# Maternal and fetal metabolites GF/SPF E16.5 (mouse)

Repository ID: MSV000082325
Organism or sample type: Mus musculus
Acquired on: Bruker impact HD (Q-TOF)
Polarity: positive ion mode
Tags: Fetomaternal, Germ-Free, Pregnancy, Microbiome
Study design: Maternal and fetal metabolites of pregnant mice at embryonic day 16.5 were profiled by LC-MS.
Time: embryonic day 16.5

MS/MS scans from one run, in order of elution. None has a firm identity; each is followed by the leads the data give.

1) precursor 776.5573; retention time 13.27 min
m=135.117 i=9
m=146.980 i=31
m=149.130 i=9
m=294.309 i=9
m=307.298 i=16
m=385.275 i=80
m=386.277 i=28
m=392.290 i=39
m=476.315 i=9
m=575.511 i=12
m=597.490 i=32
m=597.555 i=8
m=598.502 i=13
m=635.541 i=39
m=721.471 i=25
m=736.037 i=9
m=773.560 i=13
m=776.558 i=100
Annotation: Likely formula C45H78NO7P ([M+H]+, ion C45H79NO7P+).

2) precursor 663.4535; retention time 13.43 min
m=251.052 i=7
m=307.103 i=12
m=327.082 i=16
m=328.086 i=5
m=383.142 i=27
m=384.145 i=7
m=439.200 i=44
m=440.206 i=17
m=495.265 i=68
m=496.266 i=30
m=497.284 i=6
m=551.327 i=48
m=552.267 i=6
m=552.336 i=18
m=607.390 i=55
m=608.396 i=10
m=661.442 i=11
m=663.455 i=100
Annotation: Likely Tris(2,4-di-tert-butylphenyl)phosphate, CC(C)(C)c1ccc(OP(=O)(Oc2ccc(C(C)(C)C)cc2C(C)(C)C)Oc2ccc(C(C)(C)C)cc2C(C)(C)C)c(C(C)(C)C)c1 (C42H63O4P, [M+H]+). Class: Organic phosphoric acids and derivatives. (p = 0.80).
Fragment ions: 663.455 C42H64O4P+ (precursor); 607.390 C38H56O4P+ (loss of C4H8); 552.336 C34H49O4P+•; 551.327 C34H48O4P+; 495.265 C30H40O4P+; 439.200 C26H32O4P+
Chance of each structure for C42H63O4P [M+H]+: Tris(2,4-di-tert-butylphenyl)phosphate, CC(C)(C)c1ccc(OP(=O)(Oc2ccc(C(C)(C)C)cc2C(C)(C)C)Oc2ccc(C(C)(C)C)cc2C(C)(C)C)c(C(C)(C)C)c1 (80%); not listed (20%)

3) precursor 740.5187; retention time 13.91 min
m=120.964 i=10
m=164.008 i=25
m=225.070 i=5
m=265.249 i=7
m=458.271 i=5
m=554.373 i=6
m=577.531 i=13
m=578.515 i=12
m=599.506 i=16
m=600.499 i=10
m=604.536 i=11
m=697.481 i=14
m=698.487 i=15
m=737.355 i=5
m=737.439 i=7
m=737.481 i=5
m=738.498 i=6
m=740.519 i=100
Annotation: Likely formula C39H76NO8P ([M+Na]+, ion C39H76NNaO8P+).

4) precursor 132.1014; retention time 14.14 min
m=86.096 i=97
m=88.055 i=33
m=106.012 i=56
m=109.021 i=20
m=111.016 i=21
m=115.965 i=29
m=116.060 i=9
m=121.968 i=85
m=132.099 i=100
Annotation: Neutral losses: CH2O2 to 86.096. By mass alone: 86.096 C5H12N+. Formula: undetermined. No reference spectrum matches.

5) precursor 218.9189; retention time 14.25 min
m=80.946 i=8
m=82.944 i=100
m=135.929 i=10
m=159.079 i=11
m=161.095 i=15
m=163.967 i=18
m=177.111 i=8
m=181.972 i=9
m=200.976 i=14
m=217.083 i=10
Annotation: Reads as inorganic or metal-containing ion. (p = 0.65)

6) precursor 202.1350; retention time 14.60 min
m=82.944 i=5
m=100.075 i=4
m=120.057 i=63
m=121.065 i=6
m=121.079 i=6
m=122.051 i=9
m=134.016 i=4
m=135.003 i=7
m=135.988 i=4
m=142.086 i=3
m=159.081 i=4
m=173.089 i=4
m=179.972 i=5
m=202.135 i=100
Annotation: Formula: undetermined. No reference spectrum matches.

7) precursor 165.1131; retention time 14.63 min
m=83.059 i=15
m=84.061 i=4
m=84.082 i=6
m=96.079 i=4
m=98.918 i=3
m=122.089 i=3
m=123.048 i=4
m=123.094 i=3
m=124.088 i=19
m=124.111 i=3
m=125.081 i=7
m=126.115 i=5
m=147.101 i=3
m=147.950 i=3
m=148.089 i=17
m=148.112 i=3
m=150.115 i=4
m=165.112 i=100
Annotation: Ion formula C8H13N4+; adduct and structure open. This scan alone may not settle the call.

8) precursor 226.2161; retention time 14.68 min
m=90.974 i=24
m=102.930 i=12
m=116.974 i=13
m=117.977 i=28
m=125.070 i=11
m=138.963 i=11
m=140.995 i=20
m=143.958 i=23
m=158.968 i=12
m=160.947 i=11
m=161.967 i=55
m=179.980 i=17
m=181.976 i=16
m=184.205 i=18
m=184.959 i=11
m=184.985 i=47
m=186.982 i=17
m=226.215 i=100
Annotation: Neutral losses: C2H2O to 184.205. Formula: undetermined. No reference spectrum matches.

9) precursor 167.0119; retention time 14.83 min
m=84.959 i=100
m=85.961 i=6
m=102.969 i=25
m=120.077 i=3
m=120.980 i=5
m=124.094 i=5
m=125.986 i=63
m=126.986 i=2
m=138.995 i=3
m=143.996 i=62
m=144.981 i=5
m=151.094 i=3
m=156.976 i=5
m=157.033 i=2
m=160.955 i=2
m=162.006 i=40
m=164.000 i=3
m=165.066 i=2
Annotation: Reads as inorganic or metal-containing ion. (p = 0.80)

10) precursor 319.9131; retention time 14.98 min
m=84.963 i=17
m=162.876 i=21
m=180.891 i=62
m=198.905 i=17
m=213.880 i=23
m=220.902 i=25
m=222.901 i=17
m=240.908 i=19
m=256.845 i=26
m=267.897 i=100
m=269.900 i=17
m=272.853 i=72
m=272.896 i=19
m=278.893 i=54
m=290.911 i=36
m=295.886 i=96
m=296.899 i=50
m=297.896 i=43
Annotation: Reads as inorganic or metal-containing ion. (p = 0.65)

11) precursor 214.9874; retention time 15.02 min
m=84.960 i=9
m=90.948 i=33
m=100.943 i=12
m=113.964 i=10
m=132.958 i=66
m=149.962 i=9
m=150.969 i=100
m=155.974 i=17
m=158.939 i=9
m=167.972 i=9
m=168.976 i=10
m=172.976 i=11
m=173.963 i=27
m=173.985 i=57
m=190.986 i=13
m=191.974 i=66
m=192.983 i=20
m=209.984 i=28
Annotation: Reads as inorganic or metal-containing ion. (p = 0.80)

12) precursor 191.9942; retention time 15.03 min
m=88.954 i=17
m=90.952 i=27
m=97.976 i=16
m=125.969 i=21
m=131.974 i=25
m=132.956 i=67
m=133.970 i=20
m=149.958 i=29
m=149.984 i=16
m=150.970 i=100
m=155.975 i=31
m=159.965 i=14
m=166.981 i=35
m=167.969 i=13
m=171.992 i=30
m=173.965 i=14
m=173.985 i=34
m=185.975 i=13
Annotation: Reads as inorganic or metal-containing ion. (p = 0.65)
